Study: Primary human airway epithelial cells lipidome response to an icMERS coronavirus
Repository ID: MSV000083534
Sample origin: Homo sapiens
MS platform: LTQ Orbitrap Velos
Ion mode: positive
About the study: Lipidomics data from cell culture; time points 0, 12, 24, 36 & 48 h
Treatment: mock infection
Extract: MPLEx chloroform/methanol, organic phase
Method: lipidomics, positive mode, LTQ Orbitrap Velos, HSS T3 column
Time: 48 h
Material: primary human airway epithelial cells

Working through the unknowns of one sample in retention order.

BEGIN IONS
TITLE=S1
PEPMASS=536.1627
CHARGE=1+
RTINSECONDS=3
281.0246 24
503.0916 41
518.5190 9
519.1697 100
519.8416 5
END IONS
Likely siloxane background ion. A better scan would help confirm this. (p = 0.93)

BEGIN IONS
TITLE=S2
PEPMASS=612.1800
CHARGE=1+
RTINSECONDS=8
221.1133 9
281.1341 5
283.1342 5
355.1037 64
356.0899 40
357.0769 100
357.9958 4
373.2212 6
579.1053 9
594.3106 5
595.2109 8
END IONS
Likely siloxane background ion. A better scan would help confirm this. (p = 0.93)

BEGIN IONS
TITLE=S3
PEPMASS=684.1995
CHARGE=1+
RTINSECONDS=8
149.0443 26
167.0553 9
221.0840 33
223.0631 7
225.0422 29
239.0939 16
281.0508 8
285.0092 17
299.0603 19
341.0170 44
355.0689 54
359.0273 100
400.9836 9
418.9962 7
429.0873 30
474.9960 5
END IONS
Likely siloxane background ion. (p = 0.95)

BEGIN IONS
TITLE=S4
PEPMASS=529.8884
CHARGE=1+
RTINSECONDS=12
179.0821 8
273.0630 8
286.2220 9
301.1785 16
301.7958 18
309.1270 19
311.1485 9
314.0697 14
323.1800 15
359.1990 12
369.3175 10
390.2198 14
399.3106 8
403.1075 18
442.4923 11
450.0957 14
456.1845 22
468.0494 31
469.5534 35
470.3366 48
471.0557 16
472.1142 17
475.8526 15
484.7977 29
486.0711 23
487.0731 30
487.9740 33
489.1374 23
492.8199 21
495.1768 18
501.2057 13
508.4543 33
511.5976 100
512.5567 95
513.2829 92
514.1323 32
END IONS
Likely inorganic or metal-containing ion. A better scan would help confirm this. (p = 0.78)

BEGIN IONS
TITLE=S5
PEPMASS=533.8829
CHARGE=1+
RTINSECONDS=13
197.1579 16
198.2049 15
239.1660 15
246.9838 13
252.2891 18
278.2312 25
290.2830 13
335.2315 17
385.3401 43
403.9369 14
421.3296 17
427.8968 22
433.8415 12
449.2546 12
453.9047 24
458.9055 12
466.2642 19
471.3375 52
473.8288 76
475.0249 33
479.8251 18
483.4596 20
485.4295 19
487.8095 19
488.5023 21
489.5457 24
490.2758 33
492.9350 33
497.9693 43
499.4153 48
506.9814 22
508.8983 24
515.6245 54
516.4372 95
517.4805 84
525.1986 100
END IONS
Likely inorganic or metal-containing ion. A better scan would help confirm this. (p = 0.78)

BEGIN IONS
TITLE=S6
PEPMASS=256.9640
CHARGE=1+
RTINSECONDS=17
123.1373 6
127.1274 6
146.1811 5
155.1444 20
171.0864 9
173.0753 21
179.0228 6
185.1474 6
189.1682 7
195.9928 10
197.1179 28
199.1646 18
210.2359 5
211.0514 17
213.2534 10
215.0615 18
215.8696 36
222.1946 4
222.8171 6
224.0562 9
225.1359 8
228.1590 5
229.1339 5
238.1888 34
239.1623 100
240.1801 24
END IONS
Likely inorganic or metal-containing ion. A better scan would help confirm this. (p = 0.78)

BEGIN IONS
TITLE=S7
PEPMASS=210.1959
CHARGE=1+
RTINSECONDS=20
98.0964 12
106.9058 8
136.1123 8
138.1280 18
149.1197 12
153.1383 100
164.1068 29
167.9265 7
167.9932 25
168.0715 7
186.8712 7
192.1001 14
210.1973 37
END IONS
Tentative composition C12H24N3+. This spectrum alone may not be enough to confirm it. (p = 0.83)

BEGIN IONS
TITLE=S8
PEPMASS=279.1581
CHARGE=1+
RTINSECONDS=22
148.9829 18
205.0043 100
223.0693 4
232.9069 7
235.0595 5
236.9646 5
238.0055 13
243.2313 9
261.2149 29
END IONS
Tentative composition C16H23O4+. A better scan would help confirm this. Some main peaks are unassigned, so the spectrum may be mixed.

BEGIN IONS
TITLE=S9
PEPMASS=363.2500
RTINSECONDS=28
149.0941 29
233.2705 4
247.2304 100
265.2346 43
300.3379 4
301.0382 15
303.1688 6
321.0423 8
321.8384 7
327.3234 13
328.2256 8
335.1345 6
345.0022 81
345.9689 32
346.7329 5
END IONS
Tentative composition C22H35O4+. A better scan would help confirm this. Some main peaks are unassigned, so the spectrum may be mixed.

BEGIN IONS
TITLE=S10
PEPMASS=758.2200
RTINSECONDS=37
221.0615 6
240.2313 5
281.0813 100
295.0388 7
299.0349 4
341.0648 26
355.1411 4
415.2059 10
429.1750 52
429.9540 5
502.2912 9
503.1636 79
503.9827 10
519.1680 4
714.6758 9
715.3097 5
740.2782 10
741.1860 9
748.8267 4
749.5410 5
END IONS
Likely siloxane background ion. A better scan would help confirm this. (p = 0.93)

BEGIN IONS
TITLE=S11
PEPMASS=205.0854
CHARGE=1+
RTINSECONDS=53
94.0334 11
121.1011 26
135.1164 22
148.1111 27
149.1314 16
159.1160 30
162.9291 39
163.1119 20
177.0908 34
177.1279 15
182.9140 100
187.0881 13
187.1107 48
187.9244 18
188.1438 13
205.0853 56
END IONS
Tentative composition C12H13O3+. This spectrum alone may not be enough to confirm it.

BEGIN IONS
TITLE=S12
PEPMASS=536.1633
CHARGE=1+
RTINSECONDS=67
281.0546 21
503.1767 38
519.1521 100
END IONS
Likely siloxane background ion. A better scan would help confirm this. (p = 0.93)

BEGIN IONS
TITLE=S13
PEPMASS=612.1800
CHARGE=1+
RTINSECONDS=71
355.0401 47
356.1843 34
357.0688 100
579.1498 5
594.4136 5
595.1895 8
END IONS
Likely siloxane background ion. A better scan would help confirm this. (p = 0.93)

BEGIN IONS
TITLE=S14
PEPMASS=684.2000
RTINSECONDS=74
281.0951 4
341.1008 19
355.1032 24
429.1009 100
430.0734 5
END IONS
Likely siloxane background ion. A better scan would help confirm this. (p = 0.93)

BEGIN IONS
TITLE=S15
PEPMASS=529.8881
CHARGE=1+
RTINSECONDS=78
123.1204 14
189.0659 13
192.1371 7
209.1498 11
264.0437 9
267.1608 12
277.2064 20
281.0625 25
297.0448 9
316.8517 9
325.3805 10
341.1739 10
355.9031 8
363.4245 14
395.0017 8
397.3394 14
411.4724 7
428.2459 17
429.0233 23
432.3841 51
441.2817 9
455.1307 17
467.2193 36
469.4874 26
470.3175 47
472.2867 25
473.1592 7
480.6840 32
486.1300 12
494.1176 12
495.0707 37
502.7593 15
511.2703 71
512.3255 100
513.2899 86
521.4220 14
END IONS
Likely inorganic or metal-containing ion. A better scan would help confirm this. (p = 0.78)
